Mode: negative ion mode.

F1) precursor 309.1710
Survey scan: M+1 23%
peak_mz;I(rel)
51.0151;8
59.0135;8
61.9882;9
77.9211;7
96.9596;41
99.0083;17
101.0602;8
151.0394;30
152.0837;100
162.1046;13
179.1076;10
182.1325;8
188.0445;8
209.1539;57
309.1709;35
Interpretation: Likely formula C17H26O5 ([M-H]-, ion C17H25O5-). Estimated probability 0.73. RT 899 s. CE 35.
Annotated peaks: m/z 59.0135 C2H3O2-; m/z 99.0083 C4H3O3-; m/z 101.0602 C5H9O2-; m/z 151.0394 C8H7O3- loss of C9H18O2; m/z 152.0837 C9H12O2-•; m/z 162.1046 C11H14O-•; m/z 179.1076 C11H15O2- loss of C6H10O3; m/z 209.1539 C13H21O2- loss of C4H4O3; m/z 309.1709 C17H25O5- (precursor)

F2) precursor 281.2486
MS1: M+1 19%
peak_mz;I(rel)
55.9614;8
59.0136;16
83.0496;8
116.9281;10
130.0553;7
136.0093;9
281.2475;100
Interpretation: Tentative composition C18H33O2-. RT 899 s. CE 35.

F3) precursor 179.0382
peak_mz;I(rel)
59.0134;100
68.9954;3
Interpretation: Tentative composition C6H11O4S-. Estimated probability 0.68. The spectrum may be mixed. RT 900 s. CE 35.
Annotated peaks: m/z 59.0134 C2H3O2- loss of C4H8O2S

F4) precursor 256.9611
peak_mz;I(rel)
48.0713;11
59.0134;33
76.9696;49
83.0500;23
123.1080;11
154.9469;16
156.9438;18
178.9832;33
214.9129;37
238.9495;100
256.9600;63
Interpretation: Likely inorganic or metal-containing ion. Estimated probability 0.80. The spectrum may be mixed. RT 897 s. CE 35.

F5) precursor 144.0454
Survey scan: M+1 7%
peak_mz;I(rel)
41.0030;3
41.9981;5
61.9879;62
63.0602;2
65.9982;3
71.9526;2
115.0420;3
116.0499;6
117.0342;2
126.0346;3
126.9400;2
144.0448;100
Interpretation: The ion is C9H6NO-. RT 896 s. CE 35.

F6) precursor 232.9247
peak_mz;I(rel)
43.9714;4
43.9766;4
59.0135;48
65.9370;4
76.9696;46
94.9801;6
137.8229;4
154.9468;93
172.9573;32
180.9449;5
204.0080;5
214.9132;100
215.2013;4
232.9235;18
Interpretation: Likely inorganic or metal-containing ion. Estimated probability 0.80. RT 898 s. CE 35.

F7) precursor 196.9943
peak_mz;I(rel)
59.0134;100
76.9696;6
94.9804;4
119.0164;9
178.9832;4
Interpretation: Formula candidates: C5H9O4S2- (score 0.66, explains 88%). The first would be C5H10O4S2 as [M-H]-. If C5H9O4S2-: peaks explained: 119.0164 C4H7O2S-, 76.9696 CHO2S-, 59.0134 C2H3O2-. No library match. RT 900 s. CE 35.

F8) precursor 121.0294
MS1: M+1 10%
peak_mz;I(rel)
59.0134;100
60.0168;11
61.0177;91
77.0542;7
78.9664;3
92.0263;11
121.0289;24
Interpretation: Likely formula C7H6O2 ([M-H]-, ion C7H5O2-). RT 899 s. CE 35.

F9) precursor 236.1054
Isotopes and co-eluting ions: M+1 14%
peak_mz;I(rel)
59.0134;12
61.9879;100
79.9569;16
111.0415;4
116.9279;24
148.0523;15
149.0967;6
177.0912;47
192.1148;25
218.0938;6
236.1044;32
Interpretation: Mass differences fit CO2 to 192.1148. Fragments with one fitting formula: 59.0134 C2H3O2-. Formula candidates: C9H19NO4P- (score 0.16, explains 76%). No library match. RT 896 s. CE 35.

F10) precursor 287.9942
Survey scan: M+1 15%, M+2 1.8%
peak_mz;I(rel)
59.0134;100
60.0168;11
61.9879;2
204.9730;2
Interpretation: Fragments with one fitting formula: 59.0134 C2H3O2-. Formula candidates: C8H8N3O5P2- (score 0.17, explains 61%). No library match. RT 898 s. CE 35.

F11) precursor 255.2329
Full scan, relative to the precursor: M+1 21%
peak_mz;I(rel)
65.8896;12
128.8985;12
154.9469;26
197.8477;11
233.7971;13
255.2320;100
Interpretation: Tentative composition C16H31O2-. RT 900 s. CE 35.

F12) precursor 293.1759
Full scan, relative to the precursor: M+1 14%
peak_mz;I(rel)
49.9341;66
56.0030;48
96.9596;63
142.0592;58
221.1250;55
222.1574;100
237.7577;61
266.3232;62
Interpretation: Tentative composition C17H25O4-. Much of the strong signal is not assigned to this ion. RT 900 s. CE 35.

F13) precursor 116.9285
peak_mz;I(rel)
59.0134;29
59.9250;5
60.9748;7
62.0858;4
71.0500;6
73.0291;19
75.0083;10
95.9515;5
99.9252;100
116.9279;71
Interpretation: Formula: undetermined. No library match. RT 900 s. CE 35.

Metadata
Sample origin: Homo sapiens
MS platform: Thermo Orbitrap Fusion Lumos Tribrid
Treatment: CD19 CAR T cell therapy
Material: bone marrow serum
Clinical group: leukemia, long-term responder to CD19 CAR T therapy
Method: HILIC negative
Time: day 28 after CAR T infusion
Sample metadata: sample source: Bone marrow serum
Data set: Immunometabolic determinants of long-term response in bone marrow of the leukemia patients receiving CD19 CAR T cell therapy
